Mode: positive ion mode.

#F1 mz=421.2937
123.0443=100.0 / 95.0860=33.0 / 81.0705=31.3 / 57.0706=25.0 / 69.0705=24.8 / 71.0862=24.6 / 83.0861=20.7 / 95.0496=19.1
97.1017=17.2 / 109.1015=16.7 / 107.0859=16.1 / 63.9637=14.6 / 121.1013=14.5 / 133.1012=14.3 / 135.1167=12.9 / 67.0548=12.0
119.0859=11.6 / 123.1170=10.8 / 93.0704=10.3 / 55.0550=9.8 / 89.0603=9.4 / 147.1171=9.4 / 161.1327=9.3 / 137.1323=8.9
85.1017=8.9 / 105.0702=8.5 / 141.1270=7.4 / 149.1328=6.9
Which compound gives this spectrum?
By mass alone: 161.1327 C12H17+, 149.1328 C11H17+, 147.1171 C11H15+, 137.1323 C10H17+, 123.1170 C9H15+, 123.0443 C7H7O2+, 119.0859 C9H11+, 109.1015 C8H13+, 107.0859 C8H11+, 105.0702 C8H9+, 97.1017 C7H13+, 95.0860 C7H11+, 95.0496 C6H7O+, 93.0704 C7H9+, 89.0603 C4H9O2+, 85.1017 C6H13+, 83.0861 C6H11+, 81.0705 C6H9+, 71.0862 C5H11+, 69.0705 C5H9+, 67.0548 C5H7+. Eluted at 6.8 min.

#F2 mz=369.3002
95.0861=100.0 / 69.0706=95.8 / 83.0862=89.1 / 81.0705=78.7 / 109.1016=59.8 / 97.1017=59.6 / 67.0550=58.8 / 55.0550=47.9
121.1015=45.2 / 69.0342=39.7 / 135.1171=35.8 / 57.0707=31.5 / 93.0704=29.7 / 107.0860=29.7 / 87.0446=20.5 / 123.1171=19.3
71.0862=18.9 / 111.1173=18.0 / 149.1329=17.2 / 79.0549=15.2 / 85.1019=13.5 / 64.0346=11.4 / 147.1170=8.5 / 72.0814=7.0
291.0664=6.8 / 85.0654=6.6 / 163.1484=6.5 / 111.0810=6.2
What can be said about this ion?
By mass alone: 163.1484 C12H19+, 149.1329 C11H17+, 147.1170 C11H15+, 123.1171 C9H15+, 111.1173 C8H15+, 111.0810 C7H11O+, 109.1016 C8H13+, 107.0860 C8H11+, 97.1017 C7H13+, 95.0861 C7H11+, 93.0704 C7H9+, 87.0446 C4H7O2+, 85.1019 C6H13+, 85.0654 C5H9O+, 83.0862 C6H11+, 81.0705 C6H9+, 79.0549 C6H7+, 72.0814 C4H10N+, 71.0862 C5H11+. Eluted at 7.2 min.

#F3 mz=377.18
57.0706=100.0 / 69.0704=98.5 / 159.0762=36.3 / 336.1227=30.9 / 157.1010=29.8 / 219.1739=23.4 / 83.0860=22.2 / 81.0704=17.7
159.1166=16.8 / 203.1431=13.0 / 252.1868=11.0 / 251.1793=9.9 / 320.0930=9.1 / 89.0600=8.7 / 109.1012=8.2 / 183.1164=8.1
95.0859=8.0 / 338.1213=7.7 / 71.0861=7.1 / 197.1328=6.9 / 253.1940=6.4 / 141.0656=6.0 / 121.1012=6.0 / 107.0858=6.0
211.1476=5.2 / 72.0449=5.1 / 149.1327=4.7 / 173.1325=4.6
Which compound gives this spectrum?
By mass alone: 159.1166 C12H15+, 159.0762 C6H11N2O3+, 157.1010 C12H13+, 141.0656 C6H9N2O2+, 109.1012 C8H13+, 107.0858 C8H11+, 95.0859 C7H11+, 89.0600 C4H9O2+, 83.0860 C6H11+, 81.0704 C6H9+, 72.0449 C3H6NO+, 71.0861 C5H11+, 69.0704 C5H9+. Eluted at 7.3 min.

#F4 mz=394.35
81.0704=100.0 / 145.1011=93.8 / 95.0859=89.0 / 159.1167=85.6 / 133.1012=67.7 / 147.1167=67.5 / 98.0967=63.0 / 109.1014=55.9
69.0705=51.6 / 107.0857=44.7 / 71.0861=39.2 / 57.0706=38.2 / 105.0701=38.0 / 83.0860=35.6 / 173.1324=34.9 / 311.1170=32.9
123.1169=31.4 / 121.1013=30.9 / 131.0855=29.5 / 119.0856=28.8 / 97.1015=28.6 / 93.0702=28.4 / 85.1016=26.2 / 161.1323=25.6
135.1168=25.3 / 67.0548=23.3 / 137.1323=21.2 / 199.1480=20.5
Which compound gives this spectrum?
By mass alone: 173.1324 C13H17+, 161.1323 C12H17+, 159.1167 C12H15+, 147.1167 C11H15+, 145.1011 C11H13+, 137.1323 C10H17+, 131.0855 C10H11+, 123.1169 C9H15+, 119.0856 C9H11+, 109.1014 C8H13+, 107.0857 C8H11+, 105.0701 C8H9+, 98.0967 C6H12N+, 97.1015 C7H13+, 95.0859 C7H11+, 93.0702 C7H9+, 85.1016 C6H13+, 83.0860 C6H11+, 81.0704 C6H9+, 71.0861 C5H11+, 69.0705 C5H9+, 67.0548 C5H7+, 57.0706 C4H9+. Eluted at 7.6 min.

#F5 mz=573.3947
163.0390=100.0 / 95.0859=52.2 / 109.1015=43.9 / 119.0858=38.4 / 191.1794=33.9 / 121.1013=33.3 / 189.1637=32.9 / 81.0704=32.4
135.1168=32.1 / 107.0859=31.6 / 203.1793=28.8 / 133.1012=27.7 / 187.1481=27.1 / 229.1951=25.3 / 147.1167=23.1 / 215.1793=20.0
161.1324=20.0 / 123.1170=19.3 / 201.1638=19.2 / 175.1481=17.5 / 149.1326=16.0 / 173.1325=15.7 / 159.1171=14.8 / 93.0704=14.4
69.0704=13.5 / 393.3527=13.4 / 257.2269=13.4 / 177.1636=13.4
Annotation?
By mass alone: 173.1325 C13H17+, 161.1324 C12H17+, 159.1171 C12H15+, 149.1326 C11H17+, 147.1167 C11H15+, 123.1170 C9H15+, 119.0858 C9H11+, 109.1015 C8H13+, 107.0859 C8H11+, 95.0859 C7H11+, 93.0704 C7H9+, 81.0704 C6H9+, 69.0704 C5H9+. Eluted at 7.5 min.

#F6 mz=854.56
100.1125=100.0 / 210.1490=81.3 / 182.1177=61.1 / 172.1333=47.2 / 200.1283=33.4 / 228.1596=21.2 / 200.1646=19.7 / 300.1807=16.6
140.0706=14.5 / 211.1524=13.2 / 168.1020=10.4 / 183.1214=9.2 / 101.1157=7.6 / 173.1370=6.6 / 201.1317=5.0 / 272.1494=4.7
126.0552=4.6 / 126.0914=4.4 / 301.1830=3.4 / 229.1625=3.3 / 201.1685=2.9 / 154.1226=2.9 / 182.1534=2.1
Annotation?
By mass alone: 172.1333 C9H18NO2+, 140.0706 C7H10NO2+, 100.1125 C6H14N+. Eluted at 7.0 min.

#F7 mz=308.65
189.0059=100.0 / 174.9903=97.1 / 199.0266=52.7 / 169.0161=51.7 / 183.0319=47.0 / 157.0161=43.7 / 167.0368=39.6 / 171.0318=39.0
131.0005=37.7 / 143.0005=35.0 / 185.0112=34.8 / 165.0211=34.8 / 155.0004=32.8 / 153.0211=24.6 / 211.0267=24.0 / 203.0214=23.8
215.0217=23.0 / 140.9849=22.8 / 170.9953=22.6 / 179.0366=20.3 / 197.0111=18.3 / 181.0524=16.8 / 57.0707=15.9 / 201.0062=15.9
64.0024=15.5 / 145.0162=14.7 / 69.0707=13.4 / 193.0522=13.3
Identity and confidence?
No annotation. Eluted at 6.7 min.

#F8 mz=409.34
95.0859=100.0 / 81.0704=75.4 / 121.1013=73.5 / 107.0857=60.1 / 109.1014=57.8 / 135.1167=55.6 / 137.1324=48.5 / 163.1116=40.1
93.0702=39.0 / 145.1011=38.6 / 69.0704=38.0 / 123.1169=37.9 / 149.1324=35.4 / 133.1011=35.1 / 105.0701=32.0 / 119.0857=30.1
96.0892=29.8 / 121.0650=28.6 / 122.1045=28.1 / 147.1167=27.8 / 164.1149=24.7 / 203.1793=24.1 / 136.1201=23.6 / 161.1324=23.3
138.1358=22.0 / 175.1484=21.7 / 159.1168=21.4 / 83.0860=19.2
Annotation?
By mass alone: 163.1116 C11H15O+, 161.1324 C12H17+, 159.1168 C12H15+, 149.1324 C11H17+, 147.1167 C11H15+, 145.1011 C11H13+, 137.1324 C10H17+, 123.1169 C9H15+, 121.0650 C8H9O+, 119.0857 C9H11+, 109.1014 C8H13+, 107.0857 C8H11+, 105.0701 C8H9+, 95.0859 C7H11+, 93.0702 C7H9+, 83.0860 C6H11+, 81.0704 C6H9+, 69.0704 C5H9+. Eluted at 7.4 min.

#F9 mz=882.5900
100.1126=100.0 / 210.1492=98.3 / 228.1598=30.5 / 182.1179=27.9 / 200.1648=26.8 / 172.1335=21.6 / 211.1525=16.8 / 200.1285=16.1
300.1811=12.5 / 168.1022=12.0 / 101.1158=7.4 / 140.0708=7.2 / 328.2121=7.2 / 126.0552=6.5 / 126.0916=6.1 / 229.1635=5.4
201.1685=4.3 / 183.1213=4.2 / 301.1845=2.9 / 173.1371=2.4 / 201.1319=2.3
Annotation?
By mass alone: 172.1335 C9H18NO2+, 140.0708 C7H10NO2+, 126.0916 C7H12NO+, 126.0552 C6H8NO2+, 100.1126 C6H14N+. Eluted at 7.3 min.

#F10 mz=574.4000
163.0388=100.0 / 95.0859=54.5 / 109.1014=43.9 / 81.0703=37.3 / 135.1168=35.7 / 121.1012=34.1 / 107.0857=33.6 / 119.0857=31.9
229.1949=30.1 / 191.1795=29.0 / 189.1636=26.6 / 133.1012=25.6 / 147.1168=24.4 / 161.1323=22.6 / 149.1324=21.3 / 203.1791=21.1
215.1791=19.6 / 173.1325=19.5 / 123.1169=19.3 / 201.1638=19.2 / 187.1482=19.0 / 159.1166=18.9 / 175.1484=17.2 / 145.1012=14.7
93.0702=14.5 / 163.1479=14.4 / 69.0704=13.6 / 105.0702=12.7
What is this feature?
By mass alone: 173.1325 C13H17+, 163.1479 C12H19+, 161.1323 C12H17+, 159.1166 C12H15+, 149.1324 C11H17+, 147.1168 C11H15+, 145.1012 C11H13+, 123.1169 C9H15+, 119.0857 C9H11+, 109.1014 C8H13+, 107.0857 C8H11+, 105.0702 C8H9+, 95.0859 C7H11+, 93.0702 C7H9+, 81.0703 C6H9+, 69.0704 C5H9+. Eluted at 7.5 min.

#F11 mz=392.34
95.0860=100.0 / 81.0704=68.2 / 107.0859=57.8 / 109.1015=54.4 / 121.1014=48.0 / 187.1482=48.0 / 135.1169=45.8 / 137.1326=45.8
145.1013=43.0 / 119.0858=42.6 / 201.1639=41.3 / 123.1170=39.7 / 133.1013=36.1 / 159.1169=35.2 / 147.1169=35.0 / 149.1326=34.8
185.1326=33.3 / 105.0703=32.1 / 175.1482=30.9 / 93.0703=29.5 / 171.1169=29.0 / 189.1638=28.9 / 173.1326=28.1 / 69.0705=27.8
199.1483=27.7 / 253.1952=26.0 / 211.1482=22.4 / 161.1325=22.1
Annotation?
By mass alone: 173.1326 C13H17+, 171.1169 C13H15+, 161.1325 C12H17+, 159.1169 C12H15+, 149.1326 C11H17+, 147.1169 C11H15+, 145.1013 C11H13+, 137.1326 C10H17+, 123.1170 C9H15+, 119.0858 C9H11+, 109.1015 C8H13+, 107.0859 C8H11+, 105.0703 C8H9+, 95.0860 C7H11+, 93.0703 C7H9+, 81.0704 C6H9+, 69.0705 C5H9+. Eluted at 6.9 min.

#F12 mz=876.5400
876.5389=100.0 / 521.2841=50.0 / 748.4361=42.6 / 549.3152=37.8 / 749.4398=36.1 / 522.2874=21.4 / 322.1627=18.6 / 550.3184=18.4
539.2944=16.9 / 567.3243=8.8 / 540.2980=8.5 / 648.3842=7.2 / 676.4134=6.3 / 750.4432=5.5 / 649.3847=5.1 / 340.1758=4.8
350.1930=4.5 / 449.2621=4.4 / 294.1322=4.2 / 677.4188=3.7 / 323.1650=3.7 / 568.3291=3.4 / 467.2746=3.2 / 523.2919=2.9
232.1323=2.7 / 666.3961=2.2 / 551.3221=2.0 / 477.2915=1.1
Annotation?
C44H76N4NaO12+; most likely C44H76N4O12 as [M+Na]+. No structure assigned. What was isolated is the M+1 isotope of that ion. Eluted at 7.0 min.

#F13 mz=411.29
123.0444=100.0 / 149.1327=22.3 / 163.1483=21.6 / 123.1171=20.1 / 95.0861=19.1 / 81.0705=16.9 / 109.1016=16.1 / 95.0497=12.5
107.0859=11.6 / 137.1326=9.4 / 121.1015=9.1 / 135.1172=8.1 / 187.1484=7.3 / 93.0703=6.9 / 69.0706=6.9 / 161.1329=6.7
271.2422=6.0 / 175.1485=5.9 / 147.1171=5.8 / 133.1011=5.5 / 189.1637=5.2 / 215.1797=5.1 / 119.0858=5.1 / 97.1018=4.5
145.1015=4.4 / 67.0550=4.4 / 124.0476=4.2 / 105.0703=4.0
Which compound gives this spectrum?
By mass alone: 163.1483 C12H19+, 161.1329 C12H17+, 149.1327 C11H17+, 147.1171 C11H15+, 137.1326 C10H17+, 123.1171 C9H15+, 123.0444 C7H7O2+, 119.0858 C9H11+, 109.1016 C8H13+, 107.0859 C8H11+, 95.0861 C7H11+, 95.0497 C6H7O+, 93.0703 C7H9+, 81.0705 C6H9+. Eluted at 6.9 min.

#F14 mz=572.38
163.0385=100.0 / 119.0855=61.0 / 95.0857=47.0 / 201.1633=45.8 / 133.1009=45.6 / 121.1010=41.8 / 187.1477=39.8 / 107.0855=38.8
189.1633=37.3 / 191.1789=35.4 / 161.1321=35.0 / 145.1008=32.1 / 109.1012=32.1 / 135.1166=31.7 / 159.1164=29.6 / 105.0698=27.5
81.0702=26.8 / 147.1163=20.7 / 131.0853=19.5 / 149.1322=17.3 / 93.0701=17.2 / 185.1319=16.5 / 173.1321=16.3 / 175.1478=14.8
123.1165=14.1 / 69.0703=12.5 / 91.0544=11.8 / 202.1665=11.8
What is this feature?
By mass alone: 173.1321 C13H17+, 161.1321 C12H17+, 149.1322 C11H17+, 145.1008 C11H13+, 131.0853 C10H11+, 123.1165 C9H15+, 119.0855 C9H11+, 109.1012 C8H13+, 107.0855 C8H11+, 105.0698 C8H9+, 95.0857 C7H11+, 93.0701 C7H9+, 91.0544 C7H7+, 81.0702 C6H9+, 69.0703 C5H9+. Eluted at 6.9 min.

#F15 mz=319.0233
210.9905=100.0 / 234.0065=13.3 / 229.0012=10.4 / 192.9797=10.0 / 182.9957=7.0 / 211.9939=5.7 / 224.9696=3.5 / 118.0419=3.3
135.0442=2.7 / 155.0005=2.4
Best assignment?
No confident match or formula. Eluted at 7.1 min.

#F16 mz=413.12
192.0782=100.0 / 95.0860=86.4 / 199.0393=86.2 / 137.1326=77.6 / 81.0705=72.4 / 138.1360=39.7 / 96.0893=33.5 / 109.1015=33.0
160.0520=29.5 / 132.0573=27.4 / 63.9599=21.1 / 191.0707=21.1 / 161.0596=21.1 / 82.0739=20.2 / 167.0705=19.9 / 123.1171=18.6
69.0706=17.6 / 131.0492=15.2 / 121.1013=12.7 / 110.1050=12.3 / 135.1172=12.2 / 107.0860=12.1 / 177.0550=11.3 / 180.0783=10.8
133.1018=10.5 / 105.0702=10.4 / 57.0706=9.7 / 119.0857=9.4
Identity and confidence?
By mass alone: 137.1326 C10H17+, 123.1171 C9H15+, 119.0857 C9H11+, 109.1015 C8H13+, 107.0860 C8H11+, 105.0702 C8H9+, 95.0860 C7H11+, 81.0705 C6H9+, 69.0706 C5H9+. Eluted at 7.0 min.

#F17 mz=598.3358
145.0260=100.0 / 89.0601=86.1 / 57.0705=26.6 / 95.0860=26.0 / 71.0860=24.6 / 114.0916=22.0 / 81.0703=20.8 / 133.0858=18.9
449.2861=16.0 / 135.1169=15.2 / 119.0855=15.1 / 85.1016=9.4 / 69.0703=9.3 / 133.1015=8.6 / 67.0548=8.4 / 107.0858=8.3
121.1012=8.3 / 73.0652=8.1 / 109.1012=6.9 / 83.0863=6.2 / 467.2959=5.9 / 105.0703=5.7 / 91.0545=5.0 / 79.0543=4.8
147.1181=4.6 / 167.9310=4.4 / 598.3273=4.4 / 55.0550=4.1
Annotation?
By mass alone: 119.0855 C9H11+, 114.0916 C6H12NO+, 109.1012 C8H13+, 107.0858 C8H11+, 105.0703 C8H9+, 95.0860 C7H11+, 89.0601 C4H9O2+, 85.1016 C6H13+, 81.0703 C6H9+, 73.0652 C4H9O+, 71.0860 C5H11+, 69.0703 C5H9+, 67.0548 C5H7+, 57.0705 C4H9+. Eluted at 7.2 min.

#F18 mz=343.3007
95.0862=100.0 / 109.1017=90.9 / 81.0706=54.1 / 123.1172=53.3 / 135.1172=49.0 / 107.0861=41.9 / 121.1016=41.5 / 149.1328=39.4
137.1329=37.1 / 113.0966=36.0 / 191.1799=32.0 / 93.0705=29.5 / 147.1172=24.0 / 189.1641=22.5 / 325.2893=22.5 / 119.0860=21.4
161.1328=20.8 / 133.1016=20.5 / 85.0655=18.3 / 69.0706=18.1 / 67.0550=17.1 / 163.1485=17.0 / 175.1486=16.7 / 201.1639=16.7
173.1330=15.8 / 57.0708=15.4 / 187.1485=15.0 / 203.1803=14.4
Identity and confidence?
By mass alone: 173.1330 C13H17+, 163.1485 C12H19+, 161.1328 C12H17+, 149.1328 C11H17+, 147.1172 C11H15+, 137.1329 C10H17+, 123.1172 C9H15+, 119.0860 C9H11+, 113.0966 C7H13O+, 109.1017 C8H13+, 107.0861 C8H11+, 95.0862 C7H11+, 93.0705 C7H9+, 85.0655 C5H9O+, 69.0706 C5H9+. Eluted at 7.4 min.

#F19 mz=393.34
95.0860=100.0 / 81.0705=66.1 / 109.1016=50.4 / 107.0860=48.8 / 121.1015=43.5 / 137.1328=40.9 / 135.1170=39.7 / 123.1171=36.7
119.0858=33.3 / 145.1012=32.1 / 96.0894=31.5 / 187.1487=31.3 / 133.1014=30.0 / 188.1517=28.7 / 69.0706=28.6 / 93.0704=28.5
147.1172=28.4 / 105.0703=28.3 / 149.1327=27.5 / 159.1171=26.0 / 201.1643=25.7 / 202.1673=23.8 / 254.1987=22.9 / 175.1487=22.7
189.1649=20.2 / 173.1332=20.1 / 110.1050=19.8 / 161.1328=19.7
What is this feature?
By mass alone: 173.1332 C13H17+, 161.1328 C12H17+, 159.1171 C12H15+, 149.1327 C11H17+, 147.1172 C11H15+, 145.1012 C11H13+, 137.1328 C10H17+, 123.1171 C9H15+, 119.0858 C9H11+, 109.1016 C8H13+, 107.0860 C8H11+, 105.0703 C8H9+, 95.0860 C7H11+, 93.0704 C7H9+, 81.0705 C6H9+, 69.0706 C5H9+. Eluted at 6.9 min.

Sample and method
Species: Euphorbiaceae
MS platform: Q-Exactive Plus
Preparation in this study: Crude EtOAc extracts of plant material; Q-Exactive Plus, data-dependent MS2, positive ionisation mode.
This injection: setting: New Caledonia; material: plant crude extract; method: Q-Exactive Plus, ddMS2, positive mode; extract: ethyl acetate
Data set: New Caledonian Euphorbiaceae part1
